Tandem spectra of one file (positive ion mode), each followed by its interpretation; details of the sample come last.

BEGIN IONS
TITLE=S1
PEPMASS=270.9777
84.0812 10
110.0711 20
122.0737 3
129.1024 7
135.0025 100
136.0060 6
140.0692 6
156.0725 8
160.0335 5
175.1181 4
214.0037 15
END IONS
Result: No annotation. tR 0.3 min.

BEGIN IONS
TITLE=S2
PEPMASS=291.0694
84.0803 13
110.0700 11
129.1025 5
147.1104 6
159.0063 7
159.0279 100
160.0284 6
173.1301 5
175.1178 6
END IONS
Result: [M+Na]+ of C10H12N4O5, probably Inosine, O=c1nc[nH]c2c1ncn2C1OC(CO)C(O)C1O. Likely class: Purine nucleosides. Estimated probability 0.70. tR 1.0 min.
Ranked candidates for C10H12N4O5 [M+Na]+: Inosine, O=c1nc[nH]c2c1ncn2C1OC(CO)C(O)C1O 0.70 | Allopurinol riboside, OCC1OC(n2ncc3c(O)ncnc32)C(O)C1O 0.04 | not listed 0.26
Assigned peaks: 159.0279 = C5H4N4NaO+ | 84.0803 = C5H10N+

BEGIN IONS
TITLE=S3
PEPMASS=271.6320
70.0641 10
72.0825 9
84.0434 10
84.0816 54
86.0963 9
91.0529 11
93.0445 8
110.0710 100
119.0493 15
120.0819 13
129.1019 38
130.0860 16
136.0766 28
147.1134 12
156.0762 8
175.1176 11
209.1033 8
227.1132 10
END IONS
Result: By mass alone: 70.0641 C4H8N+. tR 3.2 min.

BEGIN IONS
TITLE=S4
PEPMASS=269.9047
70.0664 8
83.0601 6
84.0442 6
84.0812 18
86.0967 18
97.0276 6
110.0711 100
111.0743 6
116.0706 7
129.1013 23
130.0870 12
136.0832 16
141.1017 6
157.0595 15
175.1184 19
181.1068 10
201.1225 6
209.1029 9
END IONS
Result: No confident match or formula. tR 3.3 min.

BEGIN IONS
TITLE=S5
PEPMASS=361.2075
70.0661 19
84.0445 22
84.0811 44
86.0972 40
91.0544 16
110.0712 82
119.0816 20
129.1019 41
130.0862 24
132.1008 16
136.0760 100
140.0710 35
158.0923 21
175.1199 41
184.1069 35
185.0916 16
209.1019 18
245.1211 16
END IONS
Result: C15H29N4O6+; most likely C15H28N4O6 as [M+H]+. No structure assigned. Estimated probability 0.89. tR 3.3 min.
Assigned peaks: 209.1019 = C8H17O6+ | 185.0916 = C8H13N2O3+ | 184.1069 = C8H14N3O2+ | 158.0923 = C6H12N3O2+ | 140.0710 = C7H10NO2+ | 136.0760 = C8H10NO+ | 132.1008 = C6H14NO2+ | 130.0862 = C6H12NO2+ | 129.1019 = C6H13N2O+ | 119.0816 = C4H11N2O2+ | 110.0712 = C5H8N3+ | 91.0544 = C7H7+ | 86.0972 = C5H12N+ | 84.0811 = C5H10N+ | 84.0445 = C4H6NO+

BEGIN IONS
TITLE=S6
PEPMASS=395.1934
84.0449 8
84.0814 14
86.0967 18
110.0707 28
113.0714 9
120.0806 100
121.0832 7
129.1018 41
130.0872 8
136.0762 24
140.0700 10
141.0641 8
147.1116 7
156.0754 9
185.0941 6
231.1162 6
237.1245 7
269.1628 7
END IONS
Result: By mass alone: 136.0762 C8H10NO+, 120.0806 C8H10N+, 113.0714 C5H9N2O+, 110.0707 C5H8N3+, 86.0967 C5H12N+, 84.0814 C5H10N+, 84.0449 C4H6NO+. Possible markers: 136.0762 (tyrosine immonium), 120.0806 (phenylalanine immonium), 110.0707 (histidine immonium). tR 3.5 min.

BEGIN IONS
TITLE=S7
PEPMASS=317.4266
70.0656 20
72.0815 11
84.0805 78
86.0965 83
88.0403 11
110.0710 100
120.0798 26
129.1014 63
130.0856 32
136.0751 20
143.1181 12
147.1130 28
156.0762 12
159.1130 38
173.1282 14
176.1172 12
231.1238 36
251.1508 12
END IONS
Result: By mass alone: 110.0710 C5H8N3+, 86.0965 C5H12N+, 84.0805 C5H10N+, 72.0815 C4H10N+, 70.0656 C4H8N+. Possible markers: 110.0710 (histidine immonium), 86.0965 (leucine or isoleucine immonium), 84.0805 (lysine or pipecolate immonium). tR 3.7 min.

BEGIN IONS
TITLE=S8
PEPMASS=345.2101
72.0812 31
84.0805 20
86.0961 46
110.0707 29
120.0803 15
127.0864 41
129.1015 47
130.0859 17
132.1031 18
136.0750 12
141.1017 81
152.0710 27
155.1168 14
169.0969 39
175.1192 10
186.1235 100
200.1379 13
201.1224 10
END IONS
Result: By mass alone: 127.0864 C6H11N2O+, 120.0803 C8H10N+, 110.0707 C5H8N3+, 86.0961 C5H12N+, 84.0805 C5H10N+, 72.0812 C4H10N+. Possible markers: 110.0707 (histidine immonium), 86.0961 (leucine or isoleucine immonium), 84.0805 (lysine or pipecolate immonium). tR 3.7 min.

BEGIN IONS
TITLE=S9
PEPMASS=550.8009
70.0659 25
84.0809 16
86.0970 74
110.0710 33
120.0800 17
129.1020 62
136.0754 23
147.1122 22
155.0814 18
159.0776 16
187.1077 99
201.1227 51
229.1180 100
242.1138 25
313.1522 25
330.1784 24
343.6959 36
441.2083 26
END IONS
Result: By mass alone: 155.0814 C7H11N2O2+, 147.1122 C6H15N2O2+, 120.0800 C8H10N+, 110.0710 C5H8N3+, 86.0970 C5H12N+, 84.0809 C5H10N+, 70.0659 C4H8N+. Possible markers: 120.0800 (phenylalanine immonium), 110.0710 (histidine immonium), 86.0970 (leucine or isoleucine immonium). tR 3.7 min.

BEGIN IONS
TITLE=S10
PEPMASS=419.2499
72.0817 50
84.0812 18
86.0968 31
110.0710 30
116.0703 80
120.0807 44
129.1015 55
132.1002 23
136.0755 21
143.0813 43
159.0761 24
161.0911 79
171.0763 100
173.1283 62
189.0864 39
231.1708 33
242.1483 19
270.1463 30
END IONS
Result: Tentatively CC(C)CC(NC(=O)C(NC(=O)C(NC(=O)C(N)CO)C(C)O)C(C)C)C(=O)O or a related isomer (C18H34N4O7, [M+H]+). Estimated probability 0.51. tR 3.8 min.
Ranked candidates for C18H34N4O7 [M+H]+: CC(C)CC(NC(=O)C(NC(=O)C(NC(=O)C(N)CO)C(C)O)C(C)C)C(=O)O 0.22 | CCC(C)C(NC(=O)C(NC(=O)C(NC(=O)C(N)CO)C(C)O)C(C)C)C(=O)O (in silico) 0.04 | not listed 0.74
Assigned peaks: 242.1483 = C11H20N3O3+ | 231.1708 = C11H23N2O3+ | 189.0864 = C7H13N2O4+ | 173.1283 = C8H17N2O2+ | 171.0763 = C7H11N2O3+ | 161.0911 = C6H13N2O3+ | 159.0761 = C6H11N2O3+ | 143.0813 = C6H11N2O2+ | 136.0755 = C8H10NO+ | 129.1015 = C6H13N2O+ | 120.0807 = C8H10N+ | 116.0703 = C5H10NO2+ | 110.0710 = C5H8N3+ | 86.0968 = C5H12N+ | 84.0812 = C5H10N+

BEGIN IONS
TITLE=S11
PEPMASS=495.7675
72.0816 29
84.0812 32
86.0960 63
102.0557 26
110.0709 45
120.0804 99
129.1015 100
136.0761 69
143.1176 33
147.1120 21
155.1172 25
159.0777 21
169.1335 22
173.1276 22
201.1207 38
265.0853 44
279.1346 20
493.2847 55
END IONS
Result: By mass alone: 169.1335 C9H17N2O+, 147.1120 C6H15N2O2+, 136.0761 C8H10NO+, 120.0804 C8H10N+, 110.0709 C5H8N3+, 86.0960 C5H12N+, 84.0812 C5H10N+. Possible markers: 136.0761 (tyrosine immonium), 120.0804 (phenylalanine immonium), 110.0709 (histidine immonium). tR 3.9 min.

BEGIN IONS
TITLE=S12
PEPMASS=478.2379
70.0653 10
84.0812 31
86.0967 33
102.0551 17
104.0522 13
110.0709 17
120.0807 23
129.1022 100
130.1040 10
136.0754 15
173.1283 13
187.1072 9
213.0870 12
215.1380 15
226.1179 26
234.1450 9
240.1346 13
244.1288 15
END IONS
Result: By mass alone: 129.1022 C6H13N2O+, 120.0807 C8H10N+, 110.0709 C5H8N3+, 102.0551 C4H8NO2+, 86.0967 C5H12N+, 84.0812 C5H10N+, 70.0653 C4H8N+. Possible markers: 120.0807 (phenylalanine immonium), 110.0709 (histidine immonium), 86.0967 (leucine or isoleucine immonium). tR 3.9 min.

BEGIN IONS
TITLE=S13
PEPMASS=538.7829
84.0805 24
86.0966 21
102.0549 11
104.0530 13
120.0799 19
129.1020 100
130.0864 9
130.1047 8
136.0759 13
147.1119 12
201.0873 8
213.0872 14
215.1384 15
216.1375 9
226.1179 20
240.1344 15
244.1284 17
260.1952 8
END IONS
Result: By mass alone: 147.1119 C6H15N2O2+, 136.0759 C8H10NO+, 130.0864 C6H12NO2+, 120.0799 C8H10N+, 102.0549 C4H8NO2+, 86.0966 C5H12N+, 84.0805 C5H10N+. Possible markers: 120.0799 (phenylalanine immonium), 86.0966 (leucine or isoleucine immonium), 84.0805 (lysine or pipecolate immonium). tR 3.9 min.

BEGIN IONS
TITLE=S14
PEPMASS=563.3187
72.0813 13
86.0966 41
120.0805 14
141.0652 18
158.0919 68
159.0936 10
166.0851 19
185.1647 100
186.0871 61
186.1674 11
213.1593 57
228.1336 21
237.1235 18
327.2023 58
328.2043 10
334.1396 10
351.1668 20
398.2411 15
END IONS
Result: C27H43N6O7+; most likely C27H42N6O7 as [M+H]+. No structure assigned. Estimated probability 0.88. tR 4.1 min.
Assigned peaks: 351.1668 = C16H23N4O5+ | 334.1396 = C16H20N3O5+ | 327.2023 = C15H27N4O4+ | 237.1235 = C12H17N2O3+ | 228.1336 = C10H18N3O3+ | 213.1593 = C11H21N2O2+ | 186.0871 = C7H12N3O3+ | 185.1647 = C10H21N2O+ | 166.0851 = C9H12NO2+ | 158.0919 = C6H12N3O2+ | 141.0652 = C6H9N2O2+ | 120.0805 = C8H10N+ | 86.0966 = C5H12N+ | 72.0813 = C4H10N+

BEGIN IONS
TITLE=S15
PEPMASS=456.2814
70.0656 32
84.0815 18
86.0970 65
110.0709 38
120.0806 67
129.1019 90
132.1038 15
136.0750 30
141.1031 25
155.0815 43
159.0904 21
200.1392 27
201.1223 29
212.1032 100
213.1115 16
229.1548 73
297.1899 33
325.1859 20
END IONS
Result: Tentative composition C21H38N5O6+. Estimated probability 0.61. tR 4.1 min.
Assigned peaks: 325.1859 = C15H25N4O4+ | 297.1899 = C14H25N4O3+ | 229.1548 = C11H21N2O3+ | 213.1115 = C11H17O4+ | 212.1032 = C9H14N3O3+ | 201.1223 = C9H17N2O3+ | 200.1392 = C9H18N3O2+ | 159.0904 = C10H11N2+ | 155.0815 = C7H11N2O2+ | 136.0750 = C8H10NO+ | 129.1019 = C6H13N2O+ | 120.0806 = C8H10N+ | 110.0709 = C5H8N3+ | 86.0970 = C5H12N+ | 84.0815 = C5H10N+ | 70.0656 = C4H8N+

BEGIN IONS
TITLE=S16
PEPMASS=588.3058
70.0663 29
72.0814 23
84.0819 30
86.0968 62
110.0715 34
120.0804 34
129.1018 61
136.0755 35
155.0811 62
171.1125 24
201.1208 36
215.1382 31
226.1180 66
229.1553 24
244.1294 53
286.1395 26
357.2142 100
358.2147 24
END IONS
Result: By mass alone: 136.0755 C8H10NO+, 120.0804 C8H10N+, 86.0968 C5H12N+, 72.0814 C4H10N+. Possible markers: 136.0755 (tyrosine immonium), 120.0804 (phenylalanine immonium), 86.0968 (leucine or isoleucine immonium). tR 4.2 min.

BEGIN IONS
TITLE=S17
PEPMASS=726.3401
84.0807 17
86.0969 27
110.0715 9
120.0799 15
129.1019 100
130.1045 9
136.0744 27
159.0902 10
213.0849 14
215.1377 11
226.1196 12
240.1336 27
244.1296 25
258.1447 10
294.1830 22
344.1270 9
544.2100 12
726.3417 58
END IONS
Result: Tentative composition C33H49N7NaO10+. Another ion of the same compound would help confirm this. Estimated probability 0.65. tR 4.3 min.
Assigned peaks: 726.3417 = C33H49N7NaO10+ (precursor) | 294.1830 = C18H25NNaO+ | 240.1336 = C11H18N3O3+ | 226.1196 = C13H17NNaO+ | 215.1377 = C10H19N2O3+ | 136.0744 = C6H8N4+• | 129.1019 = C6H13N2O+ | 120.0799 = C8H10N+ | 110.0715 = C5H8N3+ | 86.0969 = C5H12N+ | 84.0807 = C5H10N+

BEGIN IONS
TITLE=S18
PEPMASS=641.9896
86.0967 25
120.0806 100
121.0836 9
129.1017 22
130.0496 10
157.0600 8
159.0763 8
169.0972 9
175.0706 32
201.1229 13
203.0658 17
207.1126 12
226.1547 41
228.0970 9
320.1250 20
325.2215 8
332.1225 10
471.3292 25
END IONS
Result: By mass alone: 159.0763 C6H11N2O3+, 157.0600 C6H9N2O3+, 130.0496 C5H8NO3+, 120.0806 C8H10N+, 86.0967 C5H12N+. Possible markers: 120.0806 (phenylalanine immonium), 86.0967 (leucine or isoleucine immonium). tR 4.3 min.

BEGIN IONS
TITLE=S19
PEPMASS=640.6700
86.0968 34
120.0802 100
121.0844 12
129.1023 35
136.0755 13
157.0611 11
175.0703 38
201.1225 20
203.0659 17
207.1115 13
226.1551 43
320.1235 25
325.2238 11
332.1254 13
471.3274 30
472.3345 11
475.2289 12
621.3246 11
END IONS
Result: By mass alone: 129.1023 C6H13N2O+, 120.0802 C8H10N+, 86.0968 C5H12N+. Possible markers: 120.0802 (phenylalanine immonium), 86.0968 (leucine or isoleucine immonium). tR 4.3 min.

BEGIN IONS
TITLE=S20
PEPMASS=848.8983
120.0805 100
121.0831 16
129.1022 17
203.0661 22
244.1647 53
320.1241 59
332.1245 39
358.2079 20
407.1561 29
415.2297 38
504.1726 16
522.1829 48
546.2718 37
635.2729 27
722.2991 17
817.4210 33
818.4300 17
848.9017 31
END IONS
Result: By mass alone: 129.1022 C6H13N2O+, 120.0805 C8H10N+. Possible markers: 120.0805 (phenylalanine immonium). tR 4.4 min.

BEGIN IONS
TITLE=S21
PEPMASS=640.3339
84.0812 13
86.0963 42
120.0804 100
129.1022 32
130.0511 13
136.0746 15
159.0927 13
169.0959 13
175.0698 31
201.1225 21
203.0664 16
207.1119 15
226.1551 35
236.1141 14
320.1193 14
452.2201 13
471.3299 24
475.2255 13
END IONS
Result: By mass alone: 129.1022 C6H13N2O+, 120.0804 C8H10N+, 86.0963 C5H12N+, 84.0812 C5H10N+. Possible markers: 120.0804 (phenylalanine immonium), 86.0963 (leucine or isoleucine immonium). tR 4.4 min.

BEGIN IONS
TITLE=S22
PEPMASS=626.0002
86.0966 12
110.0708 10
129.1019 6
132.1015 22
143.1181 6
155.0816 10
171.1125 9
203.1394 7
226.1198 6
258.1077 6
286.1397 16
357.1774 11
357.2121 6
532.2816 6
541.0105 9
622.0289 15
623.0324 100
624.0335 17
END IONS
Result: By mass alone: 143.1181 C7H15N2O+, 110.0708 C5H8N3+, 86.0966 C5H12N+. tR 4.4 min.

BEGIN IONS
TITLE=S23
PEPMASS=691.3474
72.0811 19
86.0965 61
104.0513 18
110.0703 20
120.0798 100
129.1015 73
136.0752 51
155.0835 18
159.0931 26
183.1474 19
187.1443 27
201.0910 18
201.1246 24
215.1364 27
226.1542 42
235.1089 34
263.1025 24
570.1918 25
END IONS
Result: By mass alone: 120.0798 C8H10N+, 110.0703 C5H8N3+, 86.0965 C5H12N+, 72.0811 C4H10N+. Possible markers: 120.0798 (phenylalanine immonium), 110.0703 (histidine immonium), 86.0965 (leucine or isoleucine immonium). tR 4.5 min.

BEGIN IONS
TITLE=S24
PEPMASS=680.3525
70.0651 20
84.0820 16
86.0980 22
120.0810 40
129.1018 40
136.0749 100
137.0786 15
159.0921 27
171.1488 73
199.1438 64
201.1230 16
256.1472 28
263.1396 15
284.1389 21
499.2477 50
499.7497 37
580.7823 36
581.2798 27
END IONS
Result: By mass alone: 120.0810 C8H10N+, 70.0651 C4H8N+. Possible markers: 120.0810 (phenylalanine immonium), 70.0651 (proline immonium). tR 4.6 min.

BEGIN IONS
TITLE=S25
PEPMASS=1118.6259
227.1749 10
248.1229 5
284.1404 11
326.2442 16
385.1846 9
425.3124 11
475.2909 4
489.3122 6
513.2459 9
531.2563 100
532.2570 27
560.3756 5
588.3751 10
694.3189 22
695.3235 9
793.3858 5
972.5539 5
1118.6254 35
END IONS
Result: Tentative composition C56H84N11O13+. Much of the strong signal is not assigned to this ion. tR 4.9 min.

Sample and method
Organism or sample type: Rattus norvegicus
MS platform: impact
Material: cecal content
Method: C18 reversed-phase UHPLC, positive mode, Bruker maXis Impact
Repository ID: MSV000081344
